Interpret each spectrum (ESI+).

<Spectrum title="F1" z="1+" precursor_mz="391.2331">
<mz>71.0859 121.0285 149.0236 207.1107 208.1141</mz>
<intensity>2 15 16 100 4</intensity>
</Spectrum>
Tentative composition C18H32N4NaO4+. (p = 0.82). Eluted at 0.8 min.
Peaks: 207.1107 C9H16N2NaO2+; 149.0236 C8H5O3+; 121.0285 C7H5O2+

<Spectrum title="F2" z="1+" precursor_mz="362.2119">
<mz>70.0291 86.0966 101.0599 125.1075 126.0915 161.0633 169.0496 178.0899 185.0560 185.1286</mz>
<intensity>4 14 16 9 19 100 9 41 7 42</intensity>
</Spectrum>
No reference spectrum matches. Tentative formulas, best first: C16H32N3O4S+, score 0.08. Low-mass fragments fit 126.0915 C7H12NO+, 125.1075 C7H13N2+, 101.0599 C5H9O2+, 86.0966 C5H12N+. Eluted at 0.7 min.

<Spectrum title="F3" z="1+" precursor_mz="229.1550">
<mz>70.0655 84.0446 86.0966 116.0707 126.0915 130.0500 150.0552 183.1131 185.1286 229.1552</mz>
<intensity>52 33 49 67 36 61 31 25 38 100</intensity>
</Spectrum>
C11H21N2O3+; most likely C11H20N2O3 as [M+H]+. No structure assigned. Class: Carboxylic acids and derivatives. (p = 0.83). Eluted at 0.7 min.
Peaks: 229.1552 C11H21N2O3+ precursor; 185.1286 C9H17N2O2+; 183.1131 C9H15N2O2+; 130.0500 C5H8NO3+; 126.0915 C7H12NO+; 116.0707 C5H10NO2+; 86.0966 C5H12N+; 84.0446 C4H6NO+; 70.0655 C4H8N+
Candidates for C11H20N2O3 [M+H]+, with the chance of each: Leucylproline, CC(C)CC(N)C(=O)N1CCCC1C(=O)O (15%); not listed (85%)

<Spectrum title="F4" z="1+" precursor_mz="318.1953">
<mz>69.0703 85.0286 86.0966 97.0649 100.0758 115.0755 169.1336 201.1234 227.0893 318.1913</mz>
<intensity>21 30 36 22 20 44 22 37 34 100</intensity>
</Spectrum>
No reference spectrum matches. No confident formula. Low-mass fragments fit 115.0755 C6H11O2+, 100.0758 C5H10NO+, 97.0649 C6H9O+, 86.0966 C5H12N+, 85.0286 C4H5O2+, 69.0703 C5H9+. Possible markers: 86.0966 (leucine or isoleucine immonium). Eluted at 0.7 min.

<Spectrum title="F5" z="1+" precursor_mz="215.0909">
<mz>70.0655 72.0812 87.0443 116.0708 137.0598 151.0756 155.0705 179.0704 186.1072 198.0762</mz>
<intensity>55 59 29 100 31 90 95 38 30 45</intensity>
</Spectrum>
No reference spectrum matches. No confident formula. Neutral losses: 2 H2O to 179.0704, C2H4O2 to 155.0705, CH2O2 + H2O to 151.0756. Low-mass fragments fit 155.0705 C8H11O3+, 87.0443 C4H7O2+, 72.0812 C4H10N+, 70.0655 C4H8N+. Possible markers: 70.0655 (proline immonium). Eluted at 0.7 min.

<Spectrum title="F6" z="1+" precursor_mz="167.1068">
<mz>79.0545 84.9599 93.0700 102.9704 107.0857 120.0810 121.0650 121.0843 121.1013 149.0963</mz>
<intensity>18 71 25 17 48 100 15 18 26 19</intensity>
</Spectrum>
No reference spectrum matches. No confident formula. Neutral losses: H2O to 149.0963, CH2O2 to 121.1013, C2H6O to 121.0650, C2H4O2 to 107.0857. Low-mass fragments fit 149.0963 C10H13O+, 121.1013 C9H13+, 121.0650 C8H9O+, 120.0810 C8H10N+, 107.0857 C8H11+, 93.0700 C7H9+, 79.0545 C6H7+. Possible markers: 120.0810 (phenylalanine immonium). Eluted at 0.7 min.

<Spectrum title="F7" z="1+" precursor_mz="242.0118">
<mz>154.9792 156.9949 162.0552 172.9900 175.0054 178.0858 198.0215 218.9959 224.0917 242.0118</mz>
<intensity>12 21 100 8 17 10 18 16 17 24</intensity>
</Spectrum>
Tentative composition C9H8NO5S+. (p = 0.70). Eluted at 0.8 min.
Peaks: 242.0118 C9H8NO5S+ precursor; 198.0215 C8H8NO3S+; 175.0054 C6H7O4S+; 172.9900 C6H5O4S+; 162.0552 C9H8NO2+; 156.9949 C6H5O3S+

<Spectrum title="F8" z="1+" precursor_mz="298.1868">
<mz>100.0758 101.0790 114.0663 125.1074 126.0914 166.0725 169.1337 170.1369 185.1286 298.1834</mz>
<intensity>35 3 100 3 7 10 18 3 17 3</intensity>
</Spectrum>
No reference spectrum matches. No confident formula. Low-mass fragments fit 114.0663 C4H8N3O+. Eluted at 0.6 min.

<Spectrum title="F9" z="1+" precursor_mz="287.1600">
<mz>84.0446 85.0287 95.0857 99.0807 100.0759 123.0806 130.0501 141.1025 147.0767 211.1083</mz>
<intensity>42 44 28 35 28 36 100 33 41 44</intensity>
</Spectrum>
C13H23N2O5+; most likely C13H22N2O5 as [M+H]+. No structure assigned. (p = 0.90). Eluted at 0.7 min.
Peaks: 211.1083 C10H15N2O3+; 147.0767 C5H11N2O3+; 141.1025 C7H13N2O+; 130.0501 C5H8NO3+; 123.0806 C8H11O+; 100.0759 C5H10NO+; 99.0807 C6H11O+; 95.0857 C7H11+; 85.0287 C4H5O2+; 84.0446 C4H6NO+

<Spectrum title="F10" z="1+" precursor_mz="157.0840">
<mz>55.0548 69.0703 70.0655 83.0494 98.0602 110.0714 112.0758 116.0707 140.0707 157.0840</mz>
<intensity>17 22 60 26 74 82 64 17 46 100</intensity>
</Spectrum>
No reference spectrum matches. No confident formula. Low-mass fragments fit 116.0707 C5H10NO2+, 112.0758 C6H10NO+, 110.0714 C5H8N3+, 98.0602 C5H8NO+, 83.0494 C5H7O+. Possible markers: 110.0714 (histidine immonium). Eluted at 0.6 min.

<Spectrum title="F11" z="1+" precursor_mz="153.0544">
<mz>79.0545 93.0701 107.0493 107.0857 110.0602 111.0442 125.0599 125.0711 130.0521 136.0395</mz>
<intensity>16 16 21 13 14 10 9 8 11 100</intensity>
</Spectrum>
Ion formula C8H9O3+; adduct and structure open. Much of the strong signal is not assigned to this ion. Eluted at 0.7 min.

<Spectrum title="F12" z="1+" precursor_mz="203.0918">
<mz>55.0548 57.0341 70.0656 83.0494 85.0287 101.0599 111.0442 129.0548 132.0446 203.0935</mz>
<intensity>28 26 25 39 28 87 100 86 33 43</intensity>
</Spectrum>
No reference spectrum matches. No confident formula. Neutral losses: C6H10O4 to 57.0341. Low-mass fragments fit 129.0548 C6H9O3+, 111.0442 C6H7O2+, 101.0599 C5H9O2+, 85.0287 C4H5O2+, 83.0494 C5H7O+, 70.0656 C4H8N+, 57.0341 C3H5O+, 55.0548 C4H7+. Possible markers: 70.0656 (proline immonium). Eluted at 0.8 min.

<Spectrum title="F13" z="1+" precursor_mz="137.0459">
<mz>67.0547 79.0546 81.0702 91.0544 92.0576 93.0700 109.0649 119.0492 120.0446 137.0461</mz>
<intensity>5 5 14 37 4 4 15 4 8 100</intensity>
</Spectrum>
C5H5N4O+; most likely C5H4N4O as [M+H]+. No structure assigned. Eluted at 0.6 min.

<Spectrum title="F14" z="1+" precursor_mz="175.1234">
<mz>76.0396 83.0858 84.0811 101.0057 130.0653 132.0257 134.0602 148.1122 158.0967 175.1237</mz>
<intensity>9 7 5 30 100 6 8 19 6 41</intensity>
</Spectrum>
C11H15N2+; most likely C11H14N2 as [M+H]+. No structure assigned. This scan alone may not settle the call. (p = 0.86). Eluted at 0.7 min.
Peaks: 175.1237 C11H15N2+ precursor; 158.0967 C11H12N+; 148.1122 C10H14N+; 130.0653 C9H8N+; 84.0811 C5H10N+; 83.0858 C6H11+
Candidates for C11H14N2 [M+H]+, with the chance of each: CC(N)Cc1c[nH]c2ccccc12 (15%); 2,3,6,7,8,9-hexahydro-1H-pyrrolo[3,4-f]quinoline, c1cc2c(c3c1CNC3)CCCN2 (5%); not listed (80%)

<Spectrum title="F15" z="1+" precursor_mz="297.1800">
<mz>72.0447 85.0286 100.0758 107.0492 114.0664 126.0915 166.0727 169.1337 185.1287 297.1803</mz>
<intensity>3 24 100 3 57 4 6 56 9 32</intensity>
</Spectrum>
Tentative composition C15H25N2O4+. (p = 0.73). Eluted at 0.7 min.
Peaks: 297.1803 C15H25N2O4+ precursor; 185.1287 C9H17N2O2+; 169.1337 C9H17N2O+; 126.0915 C7H12NO+; 100.0758 C5H10NO+; 85.0286 C4H5O2+

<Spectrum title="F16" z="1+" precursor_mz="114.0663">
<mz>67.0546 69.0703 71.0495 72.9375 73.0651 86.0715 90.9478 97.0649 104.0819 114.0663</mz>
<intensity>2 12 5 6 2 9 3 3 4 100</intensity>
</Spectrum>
Tentative composition C4H8N3O+. This scan alone may not settle the call. Eluted at 0.6 min.

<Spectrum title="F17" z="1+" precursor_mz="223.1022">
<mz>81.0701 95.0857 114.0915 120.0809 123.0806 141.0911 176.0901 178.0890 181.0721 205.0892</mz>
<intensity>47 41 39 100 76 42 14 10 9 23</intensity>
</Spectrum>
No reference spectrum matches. No confident formula. Low-mass fragments fit 120.0809 C8H10N+. Possible markers: 120.0809 (phenylalanine immonium). Eluted at 0.6 min.

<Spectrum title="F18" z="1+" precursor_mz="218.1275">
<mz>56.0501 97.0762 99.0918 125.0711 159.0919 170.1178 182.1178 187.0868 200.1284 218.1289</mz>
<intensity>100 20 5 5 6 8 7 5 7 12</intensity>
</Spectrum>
[M+H]+ of C12H15N3O, probably Noramidopyrine, CNc1c(C)n(C)n(-c2ccccc2)c1=O. Class: Azoles. (p = 0.90). Eluted at 0.7 min.
Peaks: 218.1289 C12H16N3O+ precursor; 187.0868 C11H11N2O+; 159.0919 C10H11N2+; 125.0711 C6H9N2O+; 99.0918 C5H11N2+; 97.0762 C5H9N2+; 56.0501 C3H6N+
Candidates for C12H15N3O [M+H]+, with the chance of each: Noramidopyrine, CNc1c(C)n(C)n(-c2ccccc2)c1=O (90%); not listed (10%)

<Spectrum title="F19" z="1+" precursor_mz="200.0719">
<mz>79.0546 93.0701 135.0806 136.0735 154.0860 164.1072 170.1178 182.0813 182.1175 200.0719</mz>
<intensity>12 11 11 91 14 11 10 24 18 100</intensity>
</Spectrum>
C7H15NNaO2S+; most likely C7H15NO2S as [M+Na]+. No structure assigned. Another ion of the same compound would help confirm this. (p = 0.89). Eluted at 0.6 min.
Peaks: 200.0719 C7H15NNaO2S+ precursor; 136.0735 C6H11NNaO+; 93.0701 C7H9+; 79.0546 C6H7+

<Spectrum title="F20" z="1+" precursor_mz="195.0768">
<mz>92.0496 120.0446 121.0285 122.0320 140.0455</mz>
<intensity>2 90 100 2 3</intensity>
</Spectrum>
[M+H]+ of C9H10N2O3; best candidate, uncertain: 4-Aminohippuric acid, Nc1ccc(C(=O)NCC(=O)O)cc1. (p = 0.59). Eluted at 0.8 min.
Peaks: 121.0285 C7H5O2+; 120.0446 C7H6NO+
Candidates for C9H10N2O3 [M+H]+, with the chance of each: 4-Aminohippuric acid, Nc1ccc(C(=O)NCC(=O)O)cc1 (59%); not listed (41%)

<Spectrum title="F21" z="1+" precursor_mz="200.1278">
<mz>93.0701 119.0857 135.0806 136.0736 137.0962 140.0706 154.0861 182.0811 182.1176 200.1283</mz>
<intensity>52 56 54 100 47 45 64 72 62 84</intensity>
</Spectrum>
Tentative composition C10H18NO3+. (p = 0.70). Eluted at 0.7 min.
Peaks: 200.1283 C10H18NO3+ precursor; 182.1176 C10H16NO2+; 154.0861 C8H12NO2+; 140.0706 C7H10NO2+; 137.0962 C9H13O+; 135.0806 C9H11O+; 119.0857 C9H11+; 93.0701 C7H9+

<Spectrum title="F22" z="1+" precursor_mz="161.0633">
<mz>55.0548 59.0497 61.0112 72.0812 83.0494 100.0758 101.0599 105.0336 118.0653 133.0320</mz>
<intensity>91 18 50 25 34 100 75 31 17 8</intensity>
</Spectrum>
Ion formula C7H13O2S+; adduct and structure open. Another ion of the same compound would help confirm this. (p = 0.96). Eluted at 0.7 min.
Peaks: 133.0320 C5H9O2S+; 101.0599 C5H9O2+; 83.0494 C5H7O+; 61.0112 C2H5S+; 59.0497 C3H7O+; 55.0548 C4H7+

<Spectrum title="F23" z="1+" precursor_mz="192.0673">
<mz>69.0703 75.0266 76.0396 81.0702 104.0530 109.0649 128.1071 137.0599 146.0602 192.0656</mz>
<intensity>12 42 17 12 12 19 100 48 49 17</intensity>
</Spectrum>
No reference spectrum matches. No confident formula. Low-mass fragments fit 128.1071 C7H14NO+, 109.0649 C7H9O+, 81.0702 C6H9+, 76.0396 C2H6NO2+. Eluted at 0.8 min.

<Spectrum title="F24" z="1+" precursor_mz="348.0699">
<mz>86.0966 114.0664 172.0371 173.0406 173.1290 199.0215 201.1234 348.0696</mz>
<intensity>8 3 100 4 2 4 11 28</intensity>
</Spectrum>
C14H15NNaO8+; most likely C14H15NO8 as [M+Na]+. No structure assigned. Class: Organooxygen compounds. (p = 0.86). Eluted at 0.6 min.
Peaks: 348.0696 C14H15NNaO8+ precursor; 172.0371 C8H7NNaO2+
Candidates for C14H15NO8 [M+Na]+, with the chance of each: Dihyroxy-1H-indole glucuronide I, O=C(O)C1OC(Oc2cc3[nH]ccc3cc2O)C(O)C(O)C1O (8%); O=C1Nc2ccccc2C1OC1OC(C(=O)O)C(O)C(O)C1O (in silico) (5%); not listed (87%)

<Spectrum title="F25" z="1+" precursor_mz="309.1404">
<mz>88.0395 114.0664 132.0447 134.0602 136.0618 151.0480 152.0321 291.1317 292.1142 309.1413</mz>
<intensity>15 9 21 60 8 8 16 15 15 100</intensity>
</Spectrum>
C13H22N2NaO5+; most likely C13H22N2O5 as [M+Na]+. No structure assigned. Another ion of the same compound would help confirm this. (p = 0.72). Eluted at 0.7 min.
Peaks: 309.1413 C13H22N2NaO5+ precursor; 291.1317 C13H20N2NaO4+; 152.0321 C5H7NNaO3+; 151.0480 C5H8N2NaO2+; 134.0602 C8H8NO+; 132.0447 C8H6NO+; 88.0395 C3H6NO2+

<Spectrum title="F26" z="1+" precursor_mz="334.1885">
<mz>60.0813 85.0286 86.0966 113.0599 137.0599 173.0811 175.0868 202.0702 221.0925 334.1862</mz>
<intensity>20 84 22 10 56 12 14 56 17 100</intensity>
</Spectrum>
Probably CAR 8:1;O3, C15H27NO7, as [M+H]+. (p = 0.78). Eluted at 0.8 min.
Peaks: 334.1862 C15H28NO7+ precursor; 173.0811 C8H13O4+; 137.0599 C8H9O2+; 113.0599 C6H9O2+; 86.0966 C5H12N+; 85.0286 C4H5O2+; 60.0813 C3H10N+

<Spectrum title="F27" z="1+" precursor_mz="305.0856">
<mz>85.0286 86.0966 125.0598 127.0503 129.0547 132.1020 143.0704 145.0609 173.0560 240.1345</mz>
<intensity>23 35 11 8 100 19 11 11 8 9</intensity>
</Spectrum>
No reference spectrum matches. No confident formula. Low-mass fragments fit 173.0560 C6H9N2O4+, 145.0609 C5H9N2O3+, 143.0704 C7H11O3+, 129.0547 C6H9O3+, 127.0503 C5H7N2O2+, 125.0598 C7H9O2+, 86.0966 C5H12N+, 85.0286 C4H5O2+. Possible markers: 86.0966 (leucine or isoleucine immonium). Eluted at 0.7 min.

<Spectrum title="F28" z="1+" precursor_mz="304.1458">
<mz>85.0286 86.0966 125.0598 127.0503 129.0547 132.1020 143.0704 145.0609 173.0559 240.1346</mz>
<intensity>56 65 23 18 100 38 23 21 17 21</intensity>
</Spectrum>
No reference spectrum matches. No confident formula. Low-mass fragments fit 145.0609 C5H9N2O3+, 127.0503 C5H7N2O2+, 86.0966 C5H12N+, 85.0286 C4H5O2+. Possible markers: 86.0966 (leucine or isoleucine immonium). Eluted at 0.8 min.

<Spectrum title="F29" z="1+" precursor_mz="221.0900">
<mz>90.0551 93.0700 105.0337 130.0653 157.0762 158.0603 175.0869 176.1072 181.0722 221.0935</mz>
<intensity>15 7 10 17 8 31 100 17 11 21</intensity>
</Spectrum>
C11H13N2O3+; most likely C11H12N2O3 as [M+H]+. No structure assigned. (p = 0.86). Eluted at 0.7 min.
Peaks: 221.0935 C11H13N2O3+ precursor; 175.0869 C10H11N2O+; 158.0603 C10H8NO+; 157.0762 C10H9N2+; 130.0653 C9H8N+; 105.0337 C7H5O+; 93.0700 C7H9+; 90.0551 C3H8NO2+

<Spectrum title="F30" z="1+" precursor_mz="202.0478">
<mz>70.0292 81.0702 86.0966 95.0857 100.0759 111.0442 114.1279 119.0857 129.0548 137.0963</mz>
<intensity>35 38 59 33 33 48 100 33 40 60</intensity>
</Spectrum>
Tentative composition C9H9NNaO3+. Another ion of the same compound would help confirm this. Much of the strong signal is not assigned to this ion. Eluted at 0.8 min.

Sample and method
Source: Homo sapiens
Acquired on: Q Exactive
Material: urine
Extract: methanol
Method: C18 positive ESI, Q Exactive
Clinical group: healthy
Dataset: Amerindians UrbanizationGradient
